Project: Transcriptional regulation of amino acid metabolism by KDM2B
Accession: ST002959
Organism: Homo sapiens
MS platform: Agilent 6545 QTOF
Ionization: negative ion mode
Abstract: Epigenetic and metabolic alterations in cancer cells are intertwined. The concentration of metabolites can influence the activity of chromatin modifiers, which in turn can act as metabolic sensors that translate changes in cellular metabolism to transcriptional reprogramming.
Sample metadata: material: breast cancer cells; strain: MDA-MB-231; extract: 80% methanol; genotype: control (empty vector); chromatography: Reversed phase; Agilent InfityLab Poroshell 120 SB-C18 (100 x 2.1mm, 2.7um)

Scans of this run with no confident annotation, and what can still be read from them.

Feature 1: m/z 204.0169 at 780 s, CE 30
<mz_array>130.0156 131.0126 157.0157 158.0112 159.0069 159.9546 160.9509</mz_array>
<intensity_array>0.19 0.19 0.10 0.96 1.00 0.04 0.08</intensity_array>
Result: Precursor loses CH2O2 to 158.0112, C2H2O3 to 130.0156.

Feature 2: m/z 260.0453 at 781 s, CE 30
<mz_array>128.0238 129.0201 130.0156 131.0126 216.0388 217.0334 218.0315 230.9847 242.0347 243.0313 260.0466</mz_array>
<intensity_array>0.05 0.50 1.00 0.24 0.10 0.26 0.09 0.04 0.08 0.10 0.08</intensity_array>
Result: No annotation.

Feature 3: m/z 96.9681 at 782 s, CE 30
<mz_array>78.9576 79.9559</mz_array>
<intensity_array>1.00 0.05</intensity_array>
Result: Likely inorganic or metal-containing ion.

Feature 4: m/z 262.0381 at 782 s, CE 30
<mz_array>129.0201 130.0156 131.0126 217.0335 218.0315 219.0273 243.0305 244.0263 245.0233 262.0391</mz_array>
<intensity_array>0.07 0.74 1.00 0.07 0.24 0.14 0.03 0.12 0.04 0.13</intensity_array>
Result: Likely metal adduct ion.

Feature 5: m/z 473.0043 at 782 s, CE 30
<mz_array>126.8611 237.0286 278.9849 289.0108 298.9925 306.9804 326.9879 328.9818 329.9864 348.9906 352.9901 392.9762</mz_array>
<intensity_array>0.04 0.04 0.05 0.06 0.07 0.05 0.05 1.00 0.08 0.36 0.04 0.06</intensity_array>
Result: Likely inorganic or metal-containing ion. This scan alone may not settle the call.

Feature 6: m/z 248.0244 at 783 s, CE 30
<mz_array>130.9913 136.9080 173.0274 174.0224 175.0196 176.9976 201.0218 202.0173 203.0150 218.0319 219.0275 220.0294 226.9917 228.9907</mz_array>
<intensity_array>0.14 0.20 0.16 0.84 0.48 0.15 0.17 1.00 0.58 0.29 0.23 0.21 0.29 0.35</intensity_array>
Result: Precursor loses CH2O2 to 202.0173, C2H2O3 to 174.0224.

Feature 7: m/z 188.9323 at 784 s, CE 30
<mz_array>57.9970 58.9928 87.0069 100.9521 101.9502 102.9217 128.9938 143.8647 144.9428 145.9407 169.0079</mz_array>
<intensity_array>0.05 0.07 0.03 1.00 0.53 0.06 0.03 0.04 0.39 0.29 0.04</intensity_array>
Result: Likely inorganic or metal-containing ion.

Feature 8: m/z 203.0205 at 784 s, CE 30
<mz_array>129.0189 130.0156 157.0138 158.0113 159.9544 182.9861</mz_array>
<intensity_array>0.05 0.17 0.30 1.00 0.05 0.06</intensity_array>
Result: Precursor loses CH2O2 to 157.0138.

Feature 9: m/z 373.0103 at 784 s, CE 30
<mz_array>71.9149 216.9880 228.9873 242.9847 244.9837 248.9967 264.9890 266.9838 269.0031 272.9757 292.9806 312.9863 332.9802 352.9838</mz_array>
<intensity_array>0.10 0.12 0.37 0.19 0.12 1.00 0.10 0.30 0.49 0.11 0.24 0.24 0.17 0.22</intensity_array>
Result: Likely metal adduct ion.

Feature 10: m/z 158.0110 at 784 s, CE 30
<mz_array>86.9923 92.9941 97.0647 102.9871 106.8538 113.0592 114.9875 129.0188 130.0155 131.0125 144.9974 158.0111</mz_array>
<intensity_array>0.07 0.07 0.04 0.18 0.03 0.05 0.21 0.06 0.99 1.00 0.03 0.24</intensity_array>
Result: Precursor loses CO to 130.0155.

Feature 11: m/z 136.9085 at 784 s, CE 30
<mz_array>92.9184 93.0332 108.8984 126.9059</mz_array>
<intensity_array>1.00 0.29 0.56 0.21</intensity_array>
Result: Likely inorganic or metal-containing ion.

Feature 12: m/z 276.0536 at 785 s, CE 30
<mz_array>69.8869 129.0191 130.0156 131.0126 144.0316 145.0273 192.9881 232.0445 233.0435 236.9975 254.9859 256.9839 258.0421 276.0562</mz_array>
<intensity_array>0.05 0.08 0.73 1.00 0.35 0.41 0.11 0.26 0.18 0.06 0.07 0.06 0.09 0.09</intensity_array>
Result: Tentative formulas, best first: C13H11ClN3O2-, score 0.28.

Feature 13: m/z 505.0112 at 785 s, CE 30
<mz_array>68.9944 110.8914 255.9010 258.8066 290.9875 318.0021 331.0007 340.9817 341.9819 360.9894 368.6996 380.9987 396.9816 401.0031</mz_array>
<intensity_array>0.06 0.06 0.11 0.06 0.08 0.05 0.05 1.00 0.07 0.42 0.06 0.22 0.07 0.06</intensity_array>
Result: Likely inorganic or metal-containing ion. This scan alone may not settle the call.

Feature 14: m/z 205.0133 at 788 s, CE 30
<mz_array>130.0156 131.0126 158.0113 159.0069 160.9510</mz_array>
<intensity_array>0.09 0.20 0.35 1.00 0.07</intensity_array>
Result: Tentative composition C10H5O5-. Another ion of the same compound would help confirm this.

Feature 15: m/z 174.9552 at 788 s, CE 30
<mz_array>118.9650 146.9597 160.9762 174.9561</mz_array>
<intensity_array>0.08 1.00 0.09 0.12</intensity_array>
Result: Reads as calcium adduct ion (CaC3H3O6-).

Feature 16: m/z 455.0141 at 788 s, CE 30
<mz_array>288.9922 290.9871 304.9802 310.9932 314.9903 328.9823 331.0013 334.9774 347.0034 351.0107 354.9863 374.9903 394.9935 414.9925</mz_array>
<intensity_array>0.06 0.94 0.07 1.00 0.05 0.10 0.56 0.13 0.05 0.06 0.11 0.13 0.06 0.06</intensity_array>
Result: Tentative formulas, best first: C15H11N4O11S-, score 0.11.

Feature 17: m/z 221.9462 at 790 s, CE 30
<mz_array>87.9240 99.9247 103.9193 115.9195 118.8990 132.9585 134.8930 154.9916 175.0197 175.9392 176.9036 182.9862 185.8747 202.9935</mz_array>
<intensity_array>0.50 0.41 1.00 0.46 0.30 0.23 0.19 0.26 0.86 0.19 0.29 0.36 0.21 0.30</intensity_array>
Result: Likely inorganic or metal-containing ion.

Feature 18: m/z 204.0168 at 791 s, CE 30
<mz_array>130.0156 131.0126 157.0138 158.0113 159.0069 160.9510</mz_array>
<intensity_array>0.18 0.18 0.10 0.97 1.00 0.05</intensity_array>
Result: Precursor loses CH2O2 to 158.0113, C2H2O3 to 130.0156.

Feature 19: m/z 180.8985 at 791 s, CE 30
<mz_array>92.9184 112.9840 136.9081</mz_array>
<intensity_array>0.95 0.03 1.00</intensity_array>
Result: Likely inorganic or metal-containing ion.

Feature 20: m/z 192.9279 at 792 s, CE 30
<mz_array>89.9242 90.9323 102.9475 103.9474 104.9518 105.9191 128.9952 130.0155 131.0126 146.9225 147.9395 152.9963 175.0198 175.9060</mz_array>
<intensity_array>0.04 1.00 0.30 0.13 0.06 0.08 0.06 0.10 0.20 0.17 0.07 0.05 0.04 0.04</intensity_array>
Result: Likely inorganic or metal-containing ion.

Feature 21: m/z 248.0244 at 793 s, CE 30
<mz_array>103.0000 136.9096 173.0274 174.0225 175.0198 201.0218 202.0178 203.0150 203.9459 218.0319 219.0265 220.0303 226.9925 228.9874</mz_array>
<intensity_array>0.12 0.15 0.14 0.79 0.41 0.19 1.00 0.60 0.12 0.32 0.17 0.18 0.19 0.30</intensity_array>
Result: Precursor loses CH2O2 to 202.0178, C2H2O3 to 174.0225.

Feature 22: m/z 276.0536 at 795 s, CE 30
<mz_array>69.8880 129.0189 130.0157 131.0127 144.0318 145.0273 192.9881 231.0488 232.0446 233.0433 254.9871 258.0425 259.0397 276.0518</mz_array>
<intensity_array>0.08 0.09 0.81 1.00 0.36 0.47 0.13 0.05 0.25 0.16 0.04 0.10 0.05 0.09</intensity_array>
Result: Tentative formulas, best first: C13H11ClN3O2-, score 0.26.

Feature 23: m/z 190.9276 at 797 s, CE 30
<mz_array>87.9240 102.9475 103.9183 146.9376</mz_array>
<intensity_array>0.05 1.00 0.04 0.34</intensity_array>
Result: Likely inorganic or metal-containing ion.

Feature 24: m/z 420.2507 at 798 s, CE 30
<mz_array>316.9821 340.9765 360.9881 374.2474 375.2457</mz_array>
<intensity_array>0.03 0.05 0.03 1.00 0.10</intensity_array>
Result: Ion formula C22H34N3O5-; adduct and structure open. This scan alone may not settle the call.

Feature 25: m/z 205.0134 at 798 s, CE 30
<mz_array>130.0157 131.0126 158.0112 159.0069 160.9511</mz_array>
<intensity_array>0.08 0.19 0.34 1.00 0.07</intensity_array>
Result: Tentative composition C10H5O5-. Another ion of the same compound would help confirm this.

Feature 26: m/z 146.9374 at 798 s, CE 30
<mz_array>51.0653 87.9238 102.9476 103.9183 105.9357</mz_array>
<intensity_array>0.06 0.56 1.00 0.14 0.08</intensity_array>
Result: Reads as iron adduct ion (FeC2H3O4-).

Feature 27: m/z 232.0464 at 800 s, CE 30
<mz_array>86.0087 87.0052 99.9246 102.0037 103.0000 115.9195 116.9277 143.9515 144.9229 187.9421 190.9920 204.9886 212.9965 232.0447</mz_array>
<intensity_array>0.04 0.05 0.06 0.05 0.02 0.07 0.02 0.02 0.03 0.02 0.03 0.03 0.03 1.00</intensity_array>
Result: Tentative composition C8H10NO7-. This spectrum alone may not be enough to confirm it.

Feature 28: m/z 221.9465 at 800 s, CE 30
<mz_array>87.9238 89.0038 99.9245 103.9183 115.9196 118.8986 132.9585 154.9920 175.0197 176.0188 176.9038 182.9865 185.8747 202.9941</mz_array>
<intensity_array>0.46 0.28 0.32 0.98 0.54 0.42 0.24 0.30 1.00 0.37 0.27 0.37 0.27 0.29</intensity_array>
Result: Likely inorganic or metal-containing ion.

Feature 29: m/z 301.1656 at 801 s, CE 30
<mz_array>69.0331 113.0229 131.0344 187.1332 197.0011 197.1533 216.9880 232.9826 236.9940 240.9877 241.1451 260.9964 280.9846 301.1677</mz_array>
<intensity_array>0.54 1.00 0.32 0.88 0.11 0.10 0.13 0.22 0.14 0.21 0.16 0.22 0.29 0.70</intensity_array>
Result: Not annotated.
